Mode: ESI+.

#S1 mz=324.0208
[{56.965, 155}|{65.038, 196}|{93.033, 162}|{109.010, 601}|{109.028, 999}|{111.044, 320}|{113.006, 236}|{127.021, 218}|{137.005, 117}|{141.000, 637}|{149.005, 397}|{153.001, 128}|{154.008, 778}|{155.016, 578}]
Composition C10H14NO7S2+; not identified further. A better scan would help confirm this. Confidence 0.98. Energy setting: 50.
Peak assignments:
155.016 C7H7O2S+
154.008 C7H6O2S+•
153.001 C7H5O2S+
149.005 C8H5OS+
141.000 C6H5O2S+
137.005 C7H5OS+
127.021 C6H7OS+
113.006 C5H5OS+
111.044 C6H7O2+
109.028 C6H5O2+
109.010 C6H5S+
93.033 C6H5O+
65.038 C5H5+

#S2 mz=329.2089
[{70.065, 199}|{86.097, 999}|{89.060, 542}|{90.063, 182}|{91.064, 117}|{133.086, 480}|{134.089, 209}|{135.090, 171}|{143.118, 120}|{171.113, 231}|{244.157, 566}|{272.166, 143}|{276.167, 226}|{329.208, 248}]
Fragments with one fitting formula: 171.113 C8H15N2O2+, 143.118 C7H15N2O+, 133.086 C6H13O3+, 89.060 C4H9O2+, 86.097 C5H12N+, 70.065 C4H8N+. Commonly read as 133.086 (polyethylene glycol unit), 89.060 (polyethylene glycol unit), 86.097 (leucine or isoleucine immonium), though other structures fit. No formula scored well. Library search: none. Energy setting: 20.

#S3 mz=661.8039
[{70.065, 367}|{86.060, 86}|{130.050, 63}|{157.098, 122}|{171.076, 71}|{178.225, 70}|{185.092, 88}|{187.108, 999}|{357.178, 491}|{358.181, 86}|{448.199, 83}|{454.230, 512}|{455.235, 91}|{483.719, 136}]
Fragments with one fitting formula: 171.076 C7H11N2O3+, 157.098 C7H13N2O2+, 130.050 C5H8NO3+, 86.060 C4H8NO+, 70.065 C4H8N+. Commonly read as 70.065 (proline immonium), though other structures fit. No formula scored well. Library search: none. Energy setting: 25.

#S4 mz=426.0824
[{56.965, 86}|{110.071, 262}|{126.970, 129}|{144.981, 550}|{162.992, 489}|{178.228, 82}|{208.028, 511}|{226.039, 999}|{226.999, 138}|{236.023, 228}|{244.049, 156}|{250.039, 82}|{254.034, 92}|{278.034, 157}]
Fragments with one fitting formula: 110.071 C5H8N3+. Commonly read as 110.071 (histidine immonium), though other structures fit. No formula scored well. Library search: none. Energy setting: 50.

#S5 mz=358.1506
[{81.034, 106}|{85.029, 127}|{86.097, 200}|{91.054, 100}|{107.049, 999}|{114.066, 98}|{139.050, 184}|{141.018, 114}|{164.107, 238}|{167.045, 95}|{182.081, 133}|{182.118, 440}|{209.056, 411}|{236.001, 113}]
Composition C16H24NO8+; not identified further. A better scan would help confirm this. Confidence 0.97. Energy setting: 40.
Peak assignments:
182.118 C10H16NO2+
182.081 C9H12NO3+
164.107 C10H14NO+
141.018 C6H5O4+
107.049 C7H7O+
91.054 C7H7+
85.029 C4H5O2+
81.034 C5H5O+

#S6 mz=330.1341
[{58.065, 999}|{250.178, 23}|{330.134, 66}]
Tentative composition C18H20NO5+. Confidence 0.84. Energy setting: 30.
Peak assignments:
330.134 C18H20NO5+ (precursor)
58.065 C3H8N+

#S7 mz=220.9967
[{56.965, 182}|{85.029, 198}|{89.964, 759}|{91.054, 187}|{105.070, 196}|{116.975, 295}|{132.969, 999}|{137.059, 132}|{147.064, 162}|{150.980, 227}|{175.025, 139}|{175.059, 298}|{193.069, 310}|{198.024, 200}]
Fragments with one fitting formula: 85.029 C4H5O2+. No formula scored well. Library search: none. Energy setting: 40.

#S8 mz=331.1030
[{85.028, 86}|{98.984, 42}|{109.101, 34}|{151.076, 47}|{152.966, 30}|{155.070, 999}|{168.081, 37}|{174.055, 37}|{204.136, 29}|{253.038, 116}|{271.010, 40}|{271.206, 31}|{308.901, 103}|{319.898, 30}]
Losses from the precursor: C6H8O6 to 155.070. Formula candidates: C14H19O9+, score 0.61. The first would be C14H18O9 as [M+H]+. If C14H19O9+: fragment formulas: 155.070 C8H11O3+, 151.076 C9H11O2+, 85.028 C4H5O2+. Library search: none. Energy setting: 30.

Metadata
Species named by the depositors: Homo sapiens
Title: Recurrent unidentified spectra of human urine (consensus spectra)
